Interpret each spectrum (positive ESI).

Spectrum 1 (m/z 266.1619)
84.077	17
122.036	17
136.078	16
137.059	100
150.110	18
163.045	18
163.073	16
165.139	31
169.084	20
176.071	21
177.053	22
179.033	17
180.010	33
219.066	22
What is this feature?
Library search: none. No confident formula. Fragments with one fitting formula: 165.139 C10H17N2+. RT = 2.8 min

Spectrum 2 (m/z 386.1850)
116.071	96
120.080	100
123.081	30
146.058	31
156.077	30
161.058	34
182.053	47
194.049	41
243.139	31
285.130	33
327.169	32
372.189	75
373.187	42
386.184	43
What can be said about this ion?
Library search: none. No confident formula. Fragments with one fitting formula: 123.081 C8H11O+, 116.071 C5H10NO2+. RT = 3.4 min

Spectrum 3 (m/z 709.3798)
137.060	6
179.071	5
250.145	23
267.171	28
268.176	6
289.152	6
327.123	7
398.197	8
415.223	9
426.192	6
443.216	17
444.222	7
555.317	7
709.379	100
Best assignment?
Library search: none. No confident formula. RT = 3.7 min

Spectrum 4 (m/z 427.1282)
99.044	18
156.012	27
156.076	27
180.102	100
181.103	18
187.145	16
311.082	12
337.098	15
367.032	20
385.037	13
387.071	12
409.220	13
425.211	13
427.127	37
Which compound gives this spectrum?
Likely formula C17H22N4O7S ([M+H]+, ion C17H23N4O7S+). This scan alone may not settle the call. RT = 3.7 min.
Assigned peaks: 99.044 = C5H7O2+; 156.012 = C6H6NO2S+; 156.076 = C6H10N3O2+; 180.102 = C10H14NO2+; 337.098 = C14H17N4O4S+; 427.127 = precursor

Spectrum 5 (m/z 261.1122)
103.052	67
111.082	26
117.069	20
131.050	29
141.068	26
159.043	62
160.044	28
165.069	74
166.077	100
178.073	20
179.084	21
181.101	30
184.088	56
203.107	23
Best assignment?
Likely formula C15H16O4 ([M+H]+, ion C15H17O4+). RT = 3.8 min

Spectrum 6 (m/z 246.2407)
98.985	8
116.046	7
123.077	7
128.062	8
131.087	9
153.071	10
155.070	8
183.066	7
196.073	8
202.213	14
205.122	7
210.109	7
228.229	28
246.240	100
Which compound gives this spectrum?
Composition C14H32NO2+; not identified further. This scan alone may not settle the call. RT = 4.6 min

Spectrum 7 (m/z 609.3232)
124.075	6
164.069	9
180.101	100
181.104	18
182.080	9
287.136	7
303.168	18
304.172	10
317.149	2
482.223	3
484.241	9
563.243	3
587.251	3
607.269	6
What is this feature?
Likely formula C33H44N4O7 ([M+H]+, ion C33H45N4O7+). RT = 4.6 min.
Assigned peaks: 124.075 = C7H10NO+; 164.069 = C9H10NO2+; 180.101 = C10H14NO2+; 182.080 = C9H12NO3+; 303.168 = C17H23N2O3+; 484.241 = C26H34N3O6+
Possible structures for C33H44N4O7 [M+H]+ (probability): CCC1=C(C)C(Cc2[nH]c(Cc3[nH]c(CC4NC(=O)C(C)=C4CCO)c(C)c3CCC(=O)O)c(CCC(=O)O)c2C)NC1=O: 0.30; CC=C1C(=O)NC(Cc2[nH]c(Cc3[nH]c(=CC4NC(=O)C(C)C4CC)c(=CO)c3CCC(=O)O)c(CCC(=O)O)c2C)C1C: 0.04; CCC1C(=O)NC(Cc2[nH]c(Cc3[nH]c(C=C4NC(=O)C(C)C4CC)c(C)c3CCC(=O)O)c(CCC(=O)O)c2C)C1=CO: 0.04; none of these: 0.62

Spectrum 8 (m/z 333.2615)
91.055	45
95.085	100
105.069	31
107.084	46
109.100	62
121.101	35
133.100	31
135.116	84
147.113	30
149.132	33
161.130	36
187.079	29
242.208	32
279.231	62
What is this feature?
Best ion formula, uncertain: C18H37O5+. This scan alone may not settle the call. RT = 4.7 min.
Assigned peaks: 91.055 = C7H7+; 95.085 = C7H11+; 105.069 = C8H9+; 107.084 = C8H11+; 109.100 = C8H13+; 121.101 = C9H13+; 133.100 = C10H13+; 135.116 = C10H15+; 149.132 = C11H17+; 279.231 = C18H31O2+

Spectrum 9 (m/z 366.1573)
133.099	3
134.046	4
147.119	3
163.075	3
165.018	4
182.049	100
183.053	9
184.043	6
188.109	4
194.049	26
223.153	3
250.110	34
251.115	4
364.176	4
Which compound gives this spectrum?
Best ion formula, uncertain: C16H24N5O3S+. RT = 4.8 min.
Assigned peaks: 134.046 = C5H4N5+; 182.049 = C6H8N5S+; 184.043 = C8H10NO2S+; 194.049 = C7H8N5S+
Possible structures for C16H23N5O3S [M+H]+ (probability): CSc1nc(NCC=C(C)C)c2ncn(C3CC(O)C(CO)O3)c2n1 (in silico): 0.21; none of these: 0.79

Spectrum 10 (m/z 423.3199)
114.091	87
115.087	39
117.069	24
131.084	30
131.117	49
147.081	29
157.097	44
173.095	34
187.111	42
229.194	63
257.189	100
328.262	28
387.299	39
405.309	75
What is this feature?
Likely formula C24H42N2O4 ([M+H]+, ion C24H43N2O4+). RT = 5.2 min.
Assigned peaks: 114.091 = C6H12NO+; 115.087 = C5H11N2O+; 117.069 = C9H9+; 131.084 = C10H11+; 131.117 = C6H15N2O+; 147.081 = C10H11O+; 157.097 = C7H13N2O2+; 173.095 = C12H13O+; 187.111 = C13H15O+; 229.194 = C17H25+; 328.262 = C22H34NO+; 387.299 = C24H39N2O2+; 405.309 = C24H41N2O3+

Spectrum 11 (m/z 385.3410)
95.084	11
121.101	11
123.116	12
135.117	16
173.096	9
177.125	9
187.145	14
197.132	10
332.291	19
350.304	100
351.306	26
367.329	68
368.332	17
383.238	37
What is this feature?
Best ion formula, uncertain: C22H45N2O3+. RT = 5.2 min.
Assigned peaks: 95.084 = C7H11+; 121.101 = C9H13+; 123.116 = C9H15+; 135.117 = C10H15+; 173.096 = C12H13O+; 187.145 = C9H19N2O2+; 197.132 = C15H17+; 332.291 = C22H38NO+; 350.304 = C22H40NO2+; 367.329 = C22H43N2O2+

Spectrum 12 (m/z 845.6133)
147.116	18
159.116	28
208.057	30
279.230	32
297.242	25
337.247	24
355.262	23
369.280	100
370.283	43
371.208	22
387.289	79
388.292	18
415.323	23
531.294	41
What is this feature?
Best ion formula, uncertain: C50H85O10+. RT = 5.6 min.
Assigned peaks: 147.116 = C11H15+; 159.116 = C12H15+; 279.230 = C18H31O2+; 297.242 = C18H33O3+; 355.262 = C24H35O2+; 369.280 = C25H37O2+; 371.208 = C19H31O7+; 387.289 = C25H39O3+; 531.294 = C30H43O8+

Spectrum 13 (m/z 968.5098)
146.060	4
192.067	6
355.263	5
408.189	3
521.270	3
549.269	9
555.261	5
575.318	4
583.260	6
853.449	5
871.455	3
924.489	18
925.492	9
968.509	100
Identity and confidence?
Best ion formula, uncertain: C50H71N7NaO11+. RT = 6.2 min.
Assigned peaks: 146.060 = C9H8NO+; 968.509 = precursor

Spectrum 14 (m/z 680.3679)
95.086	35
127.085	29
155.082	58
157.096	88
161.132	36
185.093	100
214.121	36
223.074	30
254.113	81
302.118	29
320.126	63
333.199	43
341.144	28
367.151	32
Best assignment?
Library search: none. No confident formula. Fragments with one fitting formula: 161.132 C12H17+, 95.086 C7H11+. RT = 6.3 min

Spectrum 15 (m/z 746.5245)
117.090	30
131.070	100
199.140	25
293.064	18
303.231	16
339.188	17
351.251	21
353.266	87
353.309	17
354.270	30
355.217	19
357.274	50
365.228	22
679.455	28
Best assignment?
Best ion formula, uncertain: C36H76NO14+. This ion alone may not settle the call. RT = 6.3 min.
Assigned peaks: 117.090 = C6H13O2+; 131.070 = C6H11O3+; 293.064 = C14H13O7+; 303.231 = C20H31O2+; 351.251 = C21H35O4+; 353.266 = C21H37O4+; 679.455 = C35H67O12+

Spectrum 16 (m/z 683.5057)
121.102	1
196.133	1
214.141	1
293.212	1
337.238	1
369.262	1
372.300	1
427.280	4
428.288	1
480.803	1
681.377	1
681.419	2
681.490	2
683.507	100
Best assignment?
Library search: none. No confident formula. Fragments with one fitting formula: 121.102 C9H13+. RT = 6.7 min

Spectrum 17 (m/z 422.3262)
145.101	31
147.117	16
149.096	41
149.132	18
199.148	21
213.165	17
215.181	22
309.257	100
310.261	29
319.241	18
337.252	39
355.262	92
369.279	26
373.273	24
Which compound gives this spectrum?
[M+NH4]+ of C25H40O4; probably methyl (3alpha)-3-hydroxy-12-oxocholan-24-oate, COC(=O)CCC(C)C1CCC2C3CCC4CC(O)CCC4(C)C3CC(=O)C12C or a near isomer. RT = 6.7 min.
Assigned peaks: 145.101 = C11H13+; 147.117 = C11H15+; 149.096 = C10H13O+; 149.132 = C11H17+; 199.148 = C15H19+; 213.165 = C16H21+; 215.181 = C16H23+; 309.257 = C23H33+; 319.241 = C24H31+; 337.252 = C24H33O+; 355.262 = C24H35O2+; 369.279 = C25H37O2+; 373.273 = C24H37O3+
Possible structures for C25H40O4 [M+NH4]+ (probability): methyl (3alpha)-3-hydroxy-12-oxocholan-24-oate, COC(=O)CCC(C)C1CCC2C3CCC4CC(O)CCC4(C)C3CC(=O)C12C: 0.27; COC1CCC2(C)C(CCC3C2CC(=O)C2(C)C(C(C)CCC(=O)O)CCC32)C1: 0.16; COC(=O)CCC(C)C1CCC2C3CCC4CCCCC4(C)C3C(O)C(=O)C12C: 0.04; none of these: 0.53

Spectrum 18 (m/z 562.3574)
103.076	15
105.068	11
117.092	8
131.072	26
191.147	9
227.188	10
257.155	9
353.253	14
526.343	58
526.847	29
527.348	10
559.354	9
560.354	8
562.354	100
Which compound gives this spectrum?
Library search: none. No confident formula. RT = 6.9 min

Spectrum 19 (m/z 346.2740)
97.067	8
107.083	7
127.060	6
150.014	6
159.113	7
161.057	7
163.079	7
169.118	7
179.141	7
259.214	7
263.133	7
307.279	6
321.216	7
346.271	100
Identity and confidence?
Best ion formula, uncertain: C20H37NNaO2+. This ion alone may not settle the call. RT = 7.2 min

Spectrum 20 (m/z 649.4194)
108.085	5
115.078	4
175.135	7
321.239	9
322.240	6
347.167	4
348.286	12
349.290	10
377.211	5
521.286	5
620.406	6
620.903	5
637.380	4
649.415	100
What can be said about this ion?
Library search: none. No confident formula. RT = 7.7 min

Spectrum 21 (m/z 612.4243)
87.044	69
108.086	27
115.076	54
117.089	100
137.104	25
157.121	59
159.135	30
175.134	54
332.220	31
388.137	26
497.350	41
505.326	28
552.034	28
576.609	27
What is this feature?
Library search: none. No confident formula. Fragments with one fitting formula: 115.076 C6H11O2+, 87.044 C4H7O2+. RT = 7.9 min

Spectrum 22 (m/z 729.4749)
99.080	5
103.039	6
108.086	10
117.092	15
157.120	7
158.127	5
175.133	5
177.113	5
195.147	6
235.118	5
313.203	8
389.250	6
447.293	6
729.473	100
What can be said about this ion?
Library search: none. No confident formula. Fragments with one fitting formula: 117.092 C6H13O2+, 103.039 C4H7O3+. RT = 8.1 min

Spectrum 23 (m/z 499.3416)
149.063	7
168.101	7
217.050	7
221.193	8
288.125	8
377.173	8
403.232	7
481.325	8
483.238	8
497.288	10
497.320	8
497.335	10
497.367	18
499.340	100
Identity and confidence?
Best ion formula, uncertain: C24H52O8P+. This spectrum alone may not be enough to confirm it. RT = 8.1 min

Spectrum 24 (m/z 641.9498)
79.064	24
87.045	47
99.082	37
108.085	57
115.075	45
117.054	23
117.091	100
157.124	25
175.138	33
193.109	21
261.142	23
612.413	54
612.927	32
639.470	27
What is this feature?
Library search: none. No confident formula. Fragments with one fitting formula: 117.054 C5H9O3+, 87.045 C4H7O2+. RT = 8.2 min

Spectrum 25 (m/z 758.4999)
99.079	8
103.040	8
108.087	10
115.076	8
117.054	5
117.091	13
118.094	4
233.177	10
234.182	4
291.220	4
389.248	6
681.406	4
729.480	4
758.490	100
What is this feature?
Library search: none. No confident formula. Fragments with one fitting formula: 117.054 C5H9O3+, 115.076 C6H11O2+. RT = 8.2 min

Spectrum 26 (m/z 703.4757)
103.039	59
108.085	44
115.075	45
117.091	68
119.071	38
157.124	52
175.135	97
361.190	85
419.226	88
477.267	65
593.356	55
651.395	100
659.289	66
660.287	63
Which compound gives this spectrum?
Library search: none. No confident formula. Fragments with one fitting formula: 117.091 C6H13O2+, 103.039 C4H7O3+. RT = 8.3 min

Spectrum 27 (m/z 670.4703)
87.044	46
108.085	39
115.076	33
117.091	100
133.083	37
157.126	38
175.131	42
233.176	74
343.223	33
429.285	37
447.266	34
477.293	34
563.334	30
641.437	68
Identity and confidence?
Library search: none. No confident formula. Fragments with one fitting formula: 115.076 C6H11O2+, 87.044 C4H7O2+. RT = 8.4 min

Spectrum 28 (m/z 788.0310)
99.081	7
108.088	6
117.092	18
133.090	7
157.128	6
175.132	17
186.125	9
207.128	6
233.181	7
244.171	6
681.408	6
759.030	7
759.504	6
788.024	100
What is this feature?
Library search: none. No confident formula. Fragments with one fitting formula: 99.081 C6H11O+. RT = 8.4 min

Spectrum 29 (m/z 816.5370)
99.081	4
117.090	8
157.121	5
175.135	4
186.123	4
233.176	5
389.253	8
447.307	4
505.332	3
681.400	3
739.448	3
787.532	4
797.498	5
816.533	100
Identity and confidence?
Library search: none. No confident formula. Fragments with one fitting formula: 99.081 C6H11O+. RT = 8.6 min

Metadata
Sample origin: Mus musculus
Instrument: maXis
Run details: material: feces; treatment stage: Post-treatment; method: C18 reverse phase, positive ESI LC-MS/MS; time: day after treatment: d18; treatment: drinking water only (control)
